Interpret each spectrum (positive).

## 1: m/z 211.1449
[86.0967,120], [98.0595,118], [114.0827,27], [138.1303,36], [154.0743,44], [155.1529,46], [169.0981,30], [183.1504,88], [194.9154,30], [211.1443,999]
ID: Fragments: 155.1529 C9H19N2+, 98.0595 C5H8NO+, 86.0967 C5H12N+. [M+H]+ of C11H18N2O2; a weak lead is Cyclo(proline-leucine), CC(C)CC1NC(=O)C2CCCN2C1=O or something close to it. Observed at 4.3 min.

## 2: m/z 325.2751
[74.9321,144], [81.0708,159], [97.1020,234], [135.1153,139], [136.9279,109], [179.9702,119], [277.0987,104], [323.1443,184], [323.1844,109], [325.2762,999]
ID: By mass alone: 97.1020 C7H13+, 81.0708 C6H9+. Observed at 4.5 min.

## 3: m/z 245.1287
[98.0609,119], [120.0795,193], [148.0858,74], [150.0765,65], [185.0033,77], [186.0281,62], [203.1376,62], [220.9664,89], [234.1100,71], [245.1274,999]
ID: [M+H]+ of C14H16N2O2; a weak lead is cyclo(L-Phe-D-Pro), O=C1NC(Cc2ccccc2)C(=O)N2CCCC12 or something close to it. Observed at 4.7 min.

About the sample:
Source given for the study: Homo sapiens
Instrument: maXis
Strain: Proteus mirabilis WGLW4
Method: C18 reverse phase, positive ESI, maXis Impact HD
Medium: reinforced clostridial medium
Setting: aerobic
Extract: SPE, 100% methanol elution
Material: culture supernatant
Study: HMP cultures full set
